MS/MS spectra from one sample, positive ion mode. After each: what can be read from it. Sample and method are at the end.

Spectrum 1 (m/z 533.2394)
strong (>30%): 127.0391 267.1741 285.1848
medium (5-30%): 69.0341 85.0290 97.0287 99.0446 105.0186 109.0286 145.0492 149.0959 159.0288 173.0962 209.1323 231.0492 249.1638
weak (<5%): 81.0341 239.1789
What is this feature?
Ion formula probably C28H37O10+. Likely class: Steroids and steroid derivatives. RT = 344 s.
Assigned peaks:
m/z 69.0341 C4H5O+
m/z 81.0341 C5H5O+
m/z 85.0290 C4H5O2+
m/z 97.0287 C5H5O2+
m/z 99.0446 C5H7O2+
m/z 105.0186 C3H5O4+
m/z 109.0286 C6H5O2+
m/z 127.0391 C6H7O3+
m/z 145.0492 C6H9O4+
m/z 149.0959 C10H13O+
m/z 159.0288 C6H7O5+
m/z 173.0962 C12H13O+
m/z 209.1323 C16H17+
m/z 231.0492 C9H11O7+
m/z 239.1789 C18H23+
m/z 249.1638 C19H21+
m/z 267.1741 C19H23O+
m/z 285.1848 C19H25O2+

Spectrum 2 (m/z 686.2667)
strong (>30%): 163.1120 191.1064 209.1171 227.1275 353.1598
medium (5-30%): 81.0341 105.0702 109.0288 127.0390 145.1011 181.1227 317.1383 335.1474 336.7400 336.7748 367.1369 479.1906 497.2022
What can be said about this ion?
Ion formula probably C31H44NO16+. RT = 362 s.
Assigned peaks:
m/z 81.0341 C5H5O+
m/z 105.0702 C8H9+
m/z 109.0288 C6H5O2+
m/z 127.0390 C6H7O3+
m/z 145.1011 C11H13+
m/z 163.1120 C11H15O+
m/z 181.1227 C11H17O2+
m/z 191.1064 C12H15O2+
m/z 209.1171 C12H17O3+
m/z 227.1275 C12H19O4+
m/z 317.1383 C18H21O5+
m/z 353.1598 C18H25O7+
m/z 479.1906 C24H31O10+
m/z 497.2022 C24H33O11+

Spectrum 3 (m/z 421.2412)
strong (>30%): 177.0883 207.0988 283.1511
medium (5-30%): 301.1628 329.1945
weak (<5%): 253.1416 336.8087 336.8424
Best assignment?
[M+H]+ of C16H32N6O7, probably COCOCN(COC)c1nc(N(COC)COC)nc(N(COC)COC)n1. Likely class: Organonitrogen compounds. RT = 395 s.
Assigned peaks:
m/z 177.0883 C7H9N6+
m/z 283.1511 C10H23N2O7+
m/z 301.1628 C11H21N6O4+
m/z 329.1945 C13H25N6O4+ (loss of C3H8O3)
Possible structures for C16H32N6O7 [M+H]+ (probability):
COCOCN(COC)c1nc(N(COC)COC)nc(N(COC)COC)n1, p=75%
not listed, p=25%

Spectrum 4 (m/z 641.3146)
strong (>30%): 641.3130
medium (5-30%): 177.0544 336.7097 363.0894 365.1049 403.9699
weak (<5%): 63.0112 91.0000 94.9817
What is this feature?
Ion formula probably C30H50NaO13+. RT = 349 s.
Assigned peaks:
m/z 177.0544 C10H9O3+
m/z 363.0894 C12H20NaO11+
m/z 365.1049 C12H22NaO11+
m/z 641.3130 C30H50NaO13+ precursor
Possible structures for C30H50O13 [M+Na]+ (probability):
CC(C=CCC=CCC=CCCCCCCCC(=O)O)OC1OC(CO)C(O)C(O)C1OC1OC(CO)C(O)C(O)C1O, p=20%
not listed, p=80%

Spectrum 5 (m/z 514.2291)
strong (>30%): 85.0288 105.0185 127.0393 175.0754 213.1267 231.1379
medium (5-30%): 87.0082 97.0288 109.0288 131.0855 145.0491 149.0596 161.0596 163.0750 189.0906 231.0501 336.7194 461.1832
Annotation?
Ion formula probably C24H36NO11+. RT = 351 s.
Assigned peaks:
m/z 85.0288 C4H5O2+
m/z 87.0082 C3H3O3+
m/z 97.0288 C5H5O2+
m/z 105.0185 C3H5O4+
m/z 109.0288 C6H5O2+
m/z 127.0393 C6H7O3+
m/z 131.0855 C10H11+
m/z 145.0491 C6H9O4+
m/z 149.0596 C9H9O2+
m/z 161.0596 C10H9O2+
m/z 163.0750 C10H11O2+
m/z 175.0754 C11H11O2+
m/z 189.0906 C12H13O2+
m/z 213.1267 C15H17O+
m/z 231.0501 C9H11O7+
m/z 231.1379 C15H19O2+
m/z 461.1832 C24H29O9+ (loss of 2 H2O + NH3)

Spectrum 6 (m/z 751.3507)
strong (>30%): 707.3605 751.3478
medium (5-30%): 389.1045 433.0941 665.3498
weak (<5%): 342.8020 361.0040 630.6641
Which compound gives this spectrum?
Ion formula probably C36H56NaO15+. RT = 373 s.
Assigned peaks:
m/z 361.0040 C12H9O13+
m/z 389.1045 C14H22NaO11+
m/z 433.0941 C15H22NaO13+
m/z 665.3498 C33H54NaO12+ (loss of C3H2O3)
m/z 707.3605 C35H56NaO13+ (loss of CO2)
m/z 751.3478 C36H56NaO15+ precursor

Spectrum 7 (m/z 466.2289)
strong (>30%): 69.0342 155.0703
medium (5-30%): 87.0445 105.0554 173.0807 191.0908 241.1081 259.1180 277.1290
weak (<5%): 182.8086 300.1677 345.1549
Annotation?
Tentatively CC(O)CC(=O)OC(C)CC(=O)OC(C)CC(=O)OC(C)CC(=O)OC(C)CC(=O)O (C20H32O11, [M+NH4]+). Likely class: Carboxylic acids and derivatives. RT = 378 s.
Assigned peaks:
m/z 69.0342 C4H5O+
m/z 87.0445 C4H7O2+
m/z 105.0554 C4H9O3+
m/z 155.0703 C8H11O3+
m/z 173.0807 C8H13O4+
m/z 191.0908 C8H15O5+
m/z 241.1081 C12H17O5+
m/z 259.1180 C12H19O6+
m/z 277.1290 C12H21O7+
m/z 345.1549 C16H25O8+
Possible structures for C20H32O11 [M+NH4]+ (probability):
CC(O)CC(=O)OC(C)CC(=O)OC(C)CC(=O)OC(C)CC(=O)OC(C)CC(=O)O, p=68%
not listed, p=32%

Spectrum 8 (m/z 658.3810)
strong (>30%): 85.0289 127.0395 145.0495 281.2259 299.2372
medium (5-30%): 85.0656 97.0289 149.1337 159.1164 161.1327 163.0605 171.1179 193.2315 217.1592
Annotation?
[M+NH4]+ of C33H52O12; a weak lead is CC(=O)C1CCC2C3CC=C4CC(OC5OC(CO)C(O)C(O)C5OC5OC(CO)C(O)C(O)C5O)CCC4(C)C3CCC12C or something close to it. Likely class: Steroids and steroid derivatives. RT = 353 s.
Assigned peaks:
m/z 85.0289 C4H5O2+
m/z 85.0656 C5H9O+
m/z 97.0289 C5H5O2+
m/z 127.0395 C6H7O3+
m/z 145.0495 C6H9O4+
m/z 159.1164 C12H15+
m/z 161.1327 C12H17+
m/z 163.0605 C6H11O5+
m/z 171.1179 C13H15+
m/z 217.1592 C15H21O+
m/z 281.2259 C21H29+
m/z 299.2372 C21H31O+
Possible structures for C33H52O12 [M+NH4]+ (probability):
CC(=O)C1CCC2C3CC=C4CC(OC5OC(CO)C(O)C(O)C5OC5OC(CO)C(O)C(O)C5O)CCC4(C)C3CCC12C, p=10%
CC(=O)C1CCC2C3CC=C4CC(OC5OC(COC6OC(CO)C(O)C(O)C6O)C(O)C(O)C5O)CCC4(C)C3CCC12C, p=7%
CC(=O)C1CCC2C3CC=C4CC(OC5OC(CO)C(OC6OC(CO)C(O)C(O)C6O)C(O)C5O)CCC4(C)C3CCC12C (in silico), p=3%
not listed, p=80%

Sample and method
Organism: Dischidia
Instrument: Orbitrap Fusion
Material: leaf
Setting: botanical garden, adult live plants
Project: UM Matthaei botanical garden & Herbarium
